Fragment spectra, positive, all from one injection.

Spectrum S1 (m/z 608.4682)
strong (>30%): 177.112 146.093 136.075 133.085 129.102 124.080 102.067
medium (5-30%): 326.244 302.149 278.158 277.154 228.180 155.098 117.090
Unknown. Retention 549 s.

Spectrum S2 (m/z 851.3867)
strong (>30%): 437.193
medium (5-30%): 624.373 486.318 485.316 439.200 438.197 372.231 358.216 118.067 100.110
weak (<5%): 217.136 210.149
Best ion formula, uncertain: C48H60NaO12+. This scan alone may not settle the call. Retention 548 s.
Ranked candidates for C24H30O6 [2M+Na]+: Eplerenone, COC(=O)C1CC2=CC(=O)CCC2(C)C23OC2CC2(C)C(CCC24CCC(=O)O4)C13: 0.30 | not listed: 0.70

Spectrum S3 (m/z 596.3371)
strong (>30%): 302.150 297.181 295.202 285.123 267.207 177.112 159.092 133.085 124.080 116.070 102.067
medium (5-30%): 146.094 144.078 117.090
Fragments with one fitting formula: 116.070 C5H10NO2+. Retention 537 s.

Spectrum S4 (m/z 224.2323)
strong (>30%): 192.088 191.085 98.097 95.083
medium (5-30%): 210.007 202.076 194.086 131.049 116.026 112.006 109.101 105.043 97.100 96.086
No annotation. Retention 621 s.

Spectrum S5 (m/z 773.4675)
strong (>30%): 177.112 133.085 124.080 102.066
medium (5-30%): 398.233 221.138 188.103 [C10H15NNaO+] 168.107 166.090 [C6H16NO2S+] 155.098 146.093 [C8H13NNa+] 144.076 [C8H11NNa+] 117.090 [C6H13O2+] 99.079 [C6H11O+]
Best ion formula, uncertain: C38H74N2NaO8S2+. This scan alone may not settle the call. Retention 630 s.

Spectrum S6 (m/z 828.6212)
strong (>30%): 467.359 354.275 340.259 100.111 [C6H14N+]
medium (5-30%): 595.462 594.458 468.362 355.279 341.263 227.175 [C12H23N2O2+] 224.165 [C13H22NO2+] 213.160 210.149 [C12H20NO2+] 199.181 [C11H23N2O+]
Best ion formula, uncertain: C46H82N7O6+. Retention 554 s.

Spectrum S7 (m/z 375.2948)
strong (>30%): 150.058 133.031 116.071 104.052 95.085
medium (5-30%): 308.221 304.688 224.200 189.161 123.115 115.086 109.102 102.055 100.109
Fragments with one fitting formula: 116.071 C5H10NO2+, 115.086 C5H11N2O+, 109.102 C8H13+, 102.055 C4H8NO2+. Retention 602 s.

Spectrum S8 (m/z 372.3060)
strong (>30%): 132.101 [C6H14NO2+]
medium (5-30%): 354.300 [C21H40NO3+ loss of H2O] 326.297 308.293 [C20H38NO+ loss of CH2O2 + H2O] 262.210 214.013 134.980 130.087 [C6H12NO2+] 125.095 [C8H13O+] 123.117 [C9H15+] 120.064 [C4H10NO3+] 111.078 [C7H11O+] 109.101 [C8H13+] 100.111 [C6H14N+]
Best ion formula, uncertain: C21H42NO4+. Likely class: Carboxylic acids and derivatives. Retention 686 s.

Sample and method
Source: Photorhabdus or Xenorhabdus
Mass spectrometer: impact
Preparation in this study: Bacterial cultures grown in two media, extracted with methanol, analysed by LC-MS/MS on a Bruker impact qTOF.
Extract: methanol
Method: Bruker impact qTOF LC-MS/MS
Material: bacterial culture extract
Study: PhotoXeno Thai screen
Repository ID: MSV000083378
